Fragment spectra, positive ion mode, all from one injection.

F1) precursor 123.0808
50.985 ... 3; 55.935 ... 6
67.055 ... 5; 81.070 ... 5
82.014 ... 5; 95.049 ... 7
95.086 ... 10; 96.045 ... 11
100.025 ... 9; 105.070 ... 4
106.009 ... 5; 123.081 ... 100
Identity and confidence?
Likely formula C8H10O ([M+H]+, ion C8H11O+). tR 18 s.

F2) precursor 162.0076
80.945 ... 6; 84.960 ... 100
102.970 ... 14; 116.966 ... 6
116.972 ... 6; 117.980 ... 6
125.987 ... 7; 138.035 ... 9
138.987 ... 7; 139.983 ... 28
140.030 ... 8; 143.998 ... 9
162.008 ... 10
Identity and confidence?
Likely inorganic or metal-containing ion. tR 19 s.

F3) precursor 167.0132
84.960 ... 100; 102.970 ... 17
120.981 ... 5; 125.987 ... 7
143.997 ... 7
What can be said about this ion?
Likely inorganic or metal-containing ion. tR 19 s.

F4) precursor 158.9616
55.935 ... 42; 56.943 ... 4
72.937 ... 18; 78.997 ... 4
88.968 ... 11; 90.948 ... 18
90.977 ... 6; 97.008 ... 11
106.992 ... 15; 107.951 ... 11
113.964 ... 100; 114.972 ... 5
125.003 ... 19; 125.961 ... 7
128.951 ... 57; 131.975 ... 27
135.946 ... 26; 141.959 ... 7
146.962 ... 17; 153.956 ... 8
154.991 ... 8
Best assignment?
Likely inorganic or metal-containing ion. tR 24 s.

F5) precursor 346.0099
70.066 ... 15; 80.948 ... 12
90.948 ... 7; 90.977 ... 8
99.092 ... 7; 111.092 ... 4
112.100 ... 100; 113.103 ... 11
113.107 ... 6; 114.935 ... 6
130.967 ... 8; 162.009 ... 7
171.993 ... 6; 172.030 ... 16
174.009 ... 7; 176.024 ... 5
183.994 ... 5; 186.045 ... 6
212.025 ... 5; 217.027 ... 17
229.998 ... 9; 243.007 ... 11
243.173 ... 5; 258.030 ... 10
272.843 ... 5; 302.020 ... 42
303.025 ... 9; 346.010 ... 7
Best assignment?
Likely iron adduct ion: FeC10H14N2O8+. This scan alone may not settle the call. tR 25 s.

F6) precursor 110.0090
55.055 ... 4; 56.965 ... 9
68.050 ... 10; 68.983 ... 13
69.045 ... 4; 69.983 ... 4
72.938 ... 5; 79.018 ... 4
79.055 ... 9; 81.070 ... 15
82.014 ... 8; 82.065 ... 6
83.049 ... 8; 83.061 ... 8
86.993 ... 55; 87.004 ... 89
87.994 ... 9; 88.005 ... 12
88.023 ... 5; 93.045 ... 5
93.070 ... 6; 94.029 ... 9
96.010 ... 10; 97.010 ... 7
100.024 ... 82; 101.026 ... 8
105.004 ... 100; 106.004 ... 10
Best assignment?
Likely magnesium adduct ion: MgC3H4NO2+. tR 27 s.

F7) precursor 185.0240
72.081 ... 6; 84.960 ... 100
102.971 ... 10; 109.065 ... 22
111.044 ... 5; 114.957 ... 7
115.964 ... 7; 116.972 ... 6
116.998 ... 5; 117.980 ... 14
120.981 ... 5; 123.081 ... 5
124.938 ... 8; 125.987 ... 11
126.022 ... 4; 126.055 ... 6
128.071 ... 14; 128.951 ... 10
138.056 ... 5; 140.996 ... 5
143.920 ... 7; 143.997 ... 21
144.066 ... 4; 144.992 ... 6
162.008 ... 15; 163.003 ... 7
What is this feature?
Likely inorganic or metal-containing ion. This scan alone may not settle the call. tR 46 s.

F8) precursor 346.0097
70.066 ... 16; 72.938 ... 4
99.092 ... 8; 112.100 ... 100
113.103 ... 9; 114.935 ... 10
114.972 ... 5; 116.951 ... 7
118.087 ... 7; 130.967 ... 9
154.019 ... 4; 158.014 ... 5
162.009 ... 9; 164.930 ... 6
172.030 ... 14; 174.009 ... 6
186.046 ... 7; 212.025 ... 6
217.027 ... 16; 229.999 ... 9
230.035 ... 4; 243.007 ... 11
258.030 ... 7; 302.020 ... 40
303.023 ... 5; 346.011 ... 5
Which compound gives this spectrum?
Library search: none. No confident formula. Losses from the precursor: CO2 to 302.020. Low-mass fragments fit 118.087 C5H12NO2+, 99.092 C5H11N2+, 70.066 C4H8N+. tR 46 s.

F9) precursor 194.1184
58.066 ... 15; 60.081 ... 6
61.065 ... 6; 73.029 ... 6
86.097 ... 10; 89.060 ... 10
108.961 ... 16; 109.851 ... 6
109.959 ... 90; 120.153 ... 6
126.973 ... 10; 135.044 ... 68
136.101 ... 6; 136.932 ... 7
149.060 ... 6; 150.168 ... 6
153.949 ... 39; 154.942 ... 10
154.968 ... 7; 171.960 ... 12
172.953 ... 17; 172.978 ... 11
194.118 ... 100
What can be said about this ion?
Ion formula probably C11H16NO2+. tR 59 s.

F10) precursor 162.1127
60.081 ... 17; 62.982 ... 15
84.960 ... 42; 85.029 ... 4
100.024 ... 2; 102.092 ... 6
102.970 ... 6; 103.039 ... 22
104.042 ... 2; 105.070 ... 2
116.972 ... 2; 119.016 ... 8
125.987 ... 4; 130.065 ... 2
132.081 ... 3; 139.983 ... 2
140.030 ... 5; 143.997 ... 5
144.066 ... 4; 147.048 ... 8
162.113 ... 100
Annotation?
Ion formula C7H16NO3+; adduct and structure open. tR 60 s.

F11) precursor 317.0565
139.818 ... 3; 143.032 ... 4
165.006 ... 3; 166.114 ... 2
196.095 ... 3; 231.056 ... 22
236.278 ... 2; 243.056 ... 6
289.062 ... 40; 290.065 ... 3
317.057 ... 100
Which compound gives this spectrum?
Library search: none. No confident formula. Losses from the precursor: CO to 289.062, C2H2O3 to 243.056, C3H2O3 to 231.056. tR 61 s.

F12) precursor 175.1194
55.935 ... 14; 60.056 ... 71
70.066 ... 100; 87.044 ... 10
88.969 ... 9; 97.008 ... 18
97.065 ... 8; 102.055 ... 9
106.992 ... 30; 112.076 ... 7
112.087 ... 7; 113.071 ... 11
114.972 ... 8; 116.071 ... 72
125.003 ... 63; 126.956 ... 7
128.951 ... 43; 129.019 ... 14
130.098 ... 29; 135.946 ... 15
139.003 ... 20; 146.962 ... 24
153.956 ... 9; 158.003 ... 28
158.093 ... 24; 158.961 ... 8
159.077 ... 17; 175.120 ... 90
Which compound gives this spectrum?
Likely Arginine, NC(N)=NCCCC(N)C(=O)O (C6H14N4O2, [M+H]+). tR 62 s.
Chance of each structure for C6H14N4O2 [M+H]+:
  Arginine, NC(N)=NCCCC(N)C(=O)O 0.79
  something else 0.21
Peaks:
  m/z 175.120 precursor
  m/z 158.093 C6H12N3O2+ loss of NH3
  m/z 130.098 C5H12N3O+ loss of CH3NO
  m/z 116.071 C5H10NO2+ (*CCCC(N)C(=O)O)
  m/z 113.071 C5H9N2O+ loss of CH6N2O
  m/z 112.087 C5H10N3+ loss of CH5NO2
  m/z 102.055 C4H8NO2+ (*CCC(N)C(=O)O)
  m/z 87.044 C4H7O2+ loss of C2H8N4
  m/z 70.066 C4H8N+

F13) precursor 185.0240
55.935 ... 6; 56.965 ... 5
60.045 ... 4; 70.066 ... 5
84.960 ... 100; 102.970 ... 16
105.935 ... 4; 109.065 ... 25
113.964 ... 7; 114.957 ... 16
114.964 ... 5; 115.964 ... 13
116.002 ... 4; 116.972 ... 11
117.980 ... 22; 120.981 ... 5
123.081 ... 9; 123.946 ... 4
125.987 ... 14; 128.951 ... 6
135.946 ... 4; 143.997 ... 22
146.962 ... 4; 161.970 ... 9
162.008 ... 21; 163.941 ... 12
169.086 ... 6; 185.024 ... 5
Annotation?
Likely inorganic or metal-containing ion. tR 62 s.

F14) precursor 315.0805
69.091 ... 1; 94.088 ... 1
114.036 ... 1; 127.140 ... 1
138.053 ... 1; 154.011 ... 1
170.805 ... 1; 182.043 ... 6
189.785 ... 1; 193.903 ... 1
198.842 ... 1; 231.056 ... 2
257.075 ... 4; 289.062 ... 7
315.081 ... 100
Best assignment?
Ion formula C10H16N2NaO8+; adduct and structure open. tR 66 s.
Peaks:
  m/z 315.081 precursor
  m/z 257.075 C8H14N2NaO6+ loss of C2H2O2
  m/z 182.043 C6H9NNaO4+
  m/z 154.011 C4H5NNaO4+
  m/z 138.053 C5H9NNaO2+

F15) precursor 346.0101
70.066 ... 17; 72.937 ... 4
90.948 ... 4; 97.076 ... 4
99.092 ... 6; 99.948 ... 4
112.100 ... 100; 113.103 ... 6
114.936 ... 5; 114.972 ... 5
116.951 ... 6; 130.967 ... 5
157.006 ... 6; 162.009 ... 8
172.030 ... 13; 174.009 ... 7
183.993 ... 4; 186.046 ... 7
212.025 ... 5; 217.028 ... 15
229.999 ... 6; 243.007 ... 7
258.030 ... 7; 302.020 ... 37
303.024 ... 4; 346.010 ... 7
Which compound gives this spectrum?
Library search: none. No confident formula. Losses from the precursor: CO2 to 302.020. Low-mass fragments fit 99.092 C5H11N2+, 70.066 C4H8N+. tR 67 s.

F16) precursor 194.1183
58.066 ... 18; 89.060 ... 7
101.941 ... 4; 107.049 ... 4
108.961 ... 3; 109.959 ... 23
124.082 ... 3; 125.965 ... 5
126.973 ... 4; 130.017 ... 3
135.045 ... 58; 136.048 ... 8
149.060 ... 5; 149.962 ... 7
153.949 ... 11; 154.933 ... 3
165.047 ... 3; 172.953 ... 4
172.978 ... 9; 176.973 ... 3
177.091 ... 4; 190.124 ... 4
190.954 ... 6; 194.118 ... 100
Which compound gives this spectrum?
Ion formula probably C11H16NO2+. tR 69 s.
Chance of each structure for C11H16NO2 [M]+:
  (4-carboxyphenyl)methyl-trimethylazanium, C[N+](C)(C)Cc1ccc(C(=O)O)cc1 0.26
  (3-carboxyphenyl)methyl-trimethylazanium, C[N+](C)(C)Cc1cccc(C(=O)O)c1 0.03
  something else 0.71
Peaks:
  m/z 194.118 precursor
  m/z 177.091 C11H13O2+ loss of NH3
  m/z 149.060 C9H9O2+ loss of C2H7N
  m/z 135.045 C8H7O2+ loss of C3H9N
  m/z 107.049 C7H7O+ loss of C4H9NO
  m/z 58.066 C3H8N+

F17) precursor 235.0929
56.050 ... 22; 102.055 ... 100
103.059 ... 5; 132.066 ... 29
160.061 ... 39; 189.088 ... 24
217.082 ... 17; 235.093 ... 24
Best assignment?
Likely Ethylenediaminetriacetic acid, O=C(O)CNCCN(CC(=O)O)CC(=O)O (C8H14N2O6, [M+H]+). Likely class: Carboxylic acids and derivatives. tR 70 s.
Chance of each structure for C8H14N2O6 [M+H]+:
  Ethylenediaminetriacetic acid, O=C(O)CNCCN(CC(=O)O)CC(=O)O 0.71
  something else 0.29
Peaks:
  m/z 235.093 precursor
  m/z 217.082 C8H13N2O5+ loss of H2O
  m/z 189.088 C7H13N2O4+ loss of CH2O2
  m/z 160.061 C6H10NO4+ (*CCN(CC(=O)O)CC(=O)O)
  m/z 132.066 C5H10NO3+
  m/z 102.055 C4H8NO2+ (*CCNCC(=O)O)
  m/z 56.050 C3H6N+

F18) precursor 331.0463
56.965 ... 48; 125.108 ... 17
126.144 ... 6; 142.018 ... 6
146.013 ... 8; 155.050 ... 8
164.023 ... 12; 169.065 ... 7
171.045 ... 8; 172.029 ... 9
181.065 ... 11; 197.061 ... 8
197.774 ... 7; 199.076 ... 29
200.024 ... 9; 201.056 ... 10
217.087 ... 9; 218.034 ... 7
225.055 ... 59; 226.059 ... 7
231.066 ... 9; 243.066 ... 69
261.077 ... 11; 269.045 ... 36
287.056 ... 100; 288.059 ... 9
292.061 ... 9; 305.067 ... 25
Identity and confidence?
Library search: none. No confident formula. Losses from the precursor: CO2 to 287.056. Low-mass fragments fit 125.108 C7H13N2+. tR 70 s.

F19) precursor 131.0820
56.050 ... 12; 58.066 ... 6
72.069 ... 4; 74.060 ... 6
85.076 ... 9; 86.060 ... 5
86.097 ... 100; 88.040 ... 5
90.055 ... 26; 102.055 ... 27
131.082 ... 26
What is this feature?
Likely formula C5H10N2O2 ([M+H]+, ion C5H11N2O2+). Much of the strong signal is not assigned to this ion. tR 72 s.

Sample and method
Organism or sample type: Rattus norvegicus
Acquired on: Q Exactive
Sex: male
Study: Nicotine Feeding Response Metabolomics
Tags: nicotine, untargetted metabolomics
Accession: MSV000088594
